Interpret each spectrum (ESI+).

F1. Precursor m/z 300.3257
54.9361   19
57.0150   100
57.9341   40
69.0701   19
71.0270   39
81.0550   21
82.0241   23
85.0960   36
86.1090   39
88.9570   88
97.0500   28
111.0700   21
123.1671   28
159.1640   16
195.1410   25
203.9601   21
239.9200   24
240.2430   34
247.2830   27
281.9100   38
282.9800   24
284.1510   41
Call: No formula scored well. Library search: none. Eluted at 51.7 min.

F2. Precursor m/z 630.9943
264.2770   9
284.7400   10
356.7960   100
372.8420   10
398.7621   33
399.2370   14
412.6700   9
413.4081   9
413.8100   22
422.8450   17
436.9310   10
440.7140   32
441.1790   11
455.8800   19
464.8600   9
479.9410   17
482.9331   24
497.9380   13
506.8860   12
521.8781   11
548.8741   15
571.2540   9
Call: Reads as inorganic or metal-containing ion. (p = 0.65). Eluted at 51.7 min.

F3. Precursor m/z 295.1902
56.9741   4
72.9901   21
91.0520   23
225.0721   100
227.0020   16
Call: Reads as siloxane background ion. A better scan would help confirm this. (p = 0.93). Eluted at 51.7 min.

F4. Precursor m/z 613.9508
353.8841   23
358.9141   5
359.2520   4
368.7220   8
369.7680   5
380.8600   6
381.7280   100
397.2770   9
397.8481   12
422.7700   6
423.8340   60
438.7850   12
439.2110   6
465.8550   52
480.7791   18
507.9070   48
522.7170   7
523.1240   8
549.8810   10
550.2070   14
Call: Reads as inorganic or metal-containing ion. (p = 0.65). Eluted at 51.7 min.

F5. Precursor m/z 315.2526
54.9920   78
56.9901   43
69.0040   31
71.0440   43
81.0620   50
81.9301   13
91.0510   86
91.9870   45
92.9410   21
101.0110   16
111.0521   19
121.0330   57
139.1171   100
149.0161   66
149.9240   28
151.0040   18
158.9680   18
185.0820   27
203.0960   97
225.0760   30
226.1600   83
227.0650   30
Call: No formula scored well. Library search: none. Eluted at 51.7 min.

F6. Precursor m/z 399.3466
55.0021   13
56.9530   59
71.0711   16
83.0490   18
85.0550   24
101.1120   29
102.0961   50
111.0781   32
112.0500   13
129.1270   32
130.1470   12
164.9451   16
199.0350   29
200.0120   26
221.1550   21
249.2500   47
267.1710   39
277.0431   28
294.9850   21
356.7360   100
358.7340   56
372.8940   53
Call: Ion formula probably C24H47O4+. Some main peaks are unassigned, so the spectrum may be mixed. Eluted at 51.7 min.

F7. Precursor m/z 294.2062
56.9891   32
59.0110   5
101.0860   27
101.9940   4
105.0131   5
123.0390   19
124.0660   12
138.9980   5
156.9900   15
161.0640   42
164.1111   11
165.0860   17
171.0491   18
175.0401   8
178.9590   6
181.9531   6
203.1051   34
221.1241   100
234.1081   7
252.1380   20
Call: Ion formula probably C17H28NO3+. Some main peaks are unassigned, so the spectrum may be mixed. Eluted at 51.7 min.

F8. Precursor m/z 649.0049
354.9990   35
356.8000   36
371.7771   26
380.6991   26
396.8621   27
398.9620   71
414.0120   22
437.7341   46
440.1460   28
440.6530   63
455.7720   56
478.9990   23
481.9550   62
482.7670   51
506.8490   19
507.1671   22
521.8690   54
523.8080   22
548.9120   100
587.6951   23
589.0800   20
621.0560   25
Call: Reads as inorganic or metal-containing ion. (p = 0.65). Eluted at 51.7 min.

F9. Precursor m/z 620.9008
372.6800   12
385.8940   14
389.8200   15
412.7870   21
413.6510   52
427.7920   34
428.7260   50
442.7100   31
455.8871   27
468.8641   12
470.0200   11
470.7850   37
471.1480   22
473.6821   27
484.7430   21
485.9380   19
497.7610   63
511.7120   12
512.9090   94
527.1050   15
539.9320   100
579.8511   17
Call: Reads as inorganic or metal-containing ion. (p = 0.65). Eluted at 51.7 min.

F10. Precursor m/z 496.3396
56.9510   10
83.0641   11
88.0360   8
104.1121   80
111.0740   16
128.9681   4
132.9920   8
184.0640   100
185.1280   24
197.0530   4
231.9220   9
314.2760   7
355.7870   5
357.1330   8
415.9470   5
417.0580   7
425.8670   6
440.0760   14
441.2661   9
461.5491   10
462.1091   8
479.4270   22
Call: Ion formula probably C24H51NO7P+. Some main peaks are unassigned, so the spectrum may be mixed. Eluted at 51.7 min.

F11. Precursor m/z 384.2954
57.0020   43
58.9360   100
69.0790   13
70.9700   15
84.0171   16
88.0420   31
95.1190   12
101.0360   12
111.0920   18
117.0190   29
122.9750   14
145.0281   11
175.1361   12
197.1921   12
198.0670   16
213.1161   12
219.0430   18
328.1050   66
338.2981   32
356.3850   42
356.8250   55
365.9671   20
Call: No formula scored well. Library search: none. Eluted at 51.7 min.

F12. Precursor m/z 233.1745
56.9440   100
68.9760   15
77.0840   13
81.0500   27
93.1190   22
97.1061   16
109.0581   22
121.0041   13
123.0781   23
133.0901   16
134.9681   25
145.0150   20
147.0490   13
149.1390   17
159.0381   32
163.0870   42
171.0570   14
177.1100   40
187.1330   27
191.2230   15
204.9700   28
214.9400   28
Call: Precursor loses C2H6O to 187.1330. No formula scored well. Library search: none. Eluted at 51.7 min.

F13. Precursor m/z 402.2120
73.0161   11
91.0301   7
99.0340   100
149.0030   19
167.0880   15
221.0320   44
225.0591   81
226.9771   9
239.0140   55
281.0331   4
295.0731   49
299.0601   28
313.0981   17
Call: Reads as siloxane background ion. A better scan would help confirm this. (p = 0.93). Eluted at 51.7 min.

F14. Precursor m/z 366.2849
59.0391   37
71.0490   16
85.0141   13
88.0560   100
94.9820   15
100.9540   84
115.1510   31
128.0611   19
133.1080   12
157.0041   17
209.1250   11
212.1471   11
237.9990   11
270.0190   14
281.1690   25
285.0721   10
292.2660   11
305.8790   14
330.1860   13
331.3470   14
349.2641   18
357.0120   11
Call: No formula scored well. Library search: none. Eluted at 51.7 min.

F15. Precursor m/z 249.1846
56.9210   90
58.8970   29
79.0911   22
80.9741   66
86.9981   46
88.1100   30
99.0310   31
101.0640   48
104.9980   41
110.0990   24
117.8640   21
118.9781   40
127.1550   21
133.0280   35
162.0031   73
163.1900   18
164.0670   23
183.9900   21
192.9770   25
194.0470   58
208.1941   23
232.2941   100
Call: No formula scored well. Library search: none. Eluted at 51.7 min.

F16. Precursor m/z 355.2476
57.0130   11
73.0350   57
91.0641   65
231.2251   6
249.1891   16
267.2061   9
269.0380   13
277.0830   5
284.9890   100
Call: Reads as siloxane background ion. A better scan would help confirm this. (p = 0.93). Eluted at 51.7 min.

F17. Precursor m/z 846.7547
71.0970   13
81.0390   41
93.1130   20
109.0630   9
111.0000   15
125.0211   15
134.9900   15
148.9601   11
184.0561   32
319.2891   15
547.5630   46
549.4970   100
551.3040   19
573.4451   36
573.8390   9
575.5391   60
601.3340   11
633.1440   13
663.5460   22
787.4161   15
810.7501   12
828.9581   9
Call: Ion formula probably C53H100NO6+. Eluted at 51.7 min.

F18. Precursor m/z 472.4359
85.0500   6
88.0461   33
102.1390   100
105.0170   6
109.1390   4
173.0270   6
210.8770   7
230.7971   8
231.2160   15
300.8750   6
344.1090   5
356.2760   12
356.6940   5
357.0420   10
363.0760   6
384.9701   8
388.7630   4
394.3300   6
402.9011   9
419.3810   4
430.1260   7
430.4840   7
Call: Ion formula probably C28H58NO4+. A better scan would help confirm this. Some main peaks are unassigned, so the spectrum may be mixed. Eluted at 51.7 min.

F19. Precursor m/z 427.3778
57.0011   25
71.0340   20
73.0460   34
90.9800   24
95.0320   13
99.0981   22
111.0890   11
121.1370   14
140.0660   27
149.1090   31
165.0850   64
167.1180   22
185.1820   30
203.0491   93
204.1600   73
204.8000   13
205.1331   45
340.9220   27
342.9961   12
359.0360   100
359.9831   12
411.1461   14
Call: The ion is C26H51O4+. A better scan would help confirm this. Some main peaks are unassigned, so the spectrum may be mixed. Eluted at 51.7 min.

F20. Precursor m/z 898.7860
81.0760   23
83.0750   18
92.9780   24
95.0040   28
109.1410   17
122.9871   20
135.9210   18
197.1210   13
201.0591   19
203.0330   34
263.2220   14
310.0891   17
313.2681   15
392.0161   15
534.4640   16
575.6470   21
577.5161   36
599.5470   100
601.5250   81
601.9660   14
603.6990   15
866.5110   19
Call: The ion is C57H104NO6+. Eluted at 51.7 min.

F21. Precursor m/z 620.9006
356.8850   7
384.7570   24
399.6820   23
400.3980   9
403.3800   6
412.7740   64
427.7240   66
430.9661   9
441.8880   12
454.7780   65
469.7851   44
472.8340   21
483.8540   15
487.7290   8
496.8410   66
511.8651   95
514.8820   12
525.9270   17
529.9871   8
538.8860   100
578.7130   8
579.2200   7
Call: Reads as inorganic or metal-containing ion. (p = 0.65). Eluted at 51.7 min.

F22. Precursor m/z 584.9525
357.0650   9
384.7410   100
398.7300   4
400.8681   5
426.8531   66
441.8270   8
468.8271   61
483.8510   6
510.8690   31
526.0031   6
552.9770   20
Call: Reads as inorganic or metal-containing ion. (p = 0.65). Eluted at 51.7 min.

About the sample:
Species: Homo sapiens
Acquired on: Orbitrap Eclipse
Material: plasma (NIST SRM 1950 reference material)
Method: MS/MS in quadrupole linear ion trap
Dataset: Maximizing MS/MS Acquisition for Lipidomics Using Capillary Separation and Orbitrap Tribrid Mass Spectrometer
Keywords: lipidomics, nanoLC, tribrid instrument
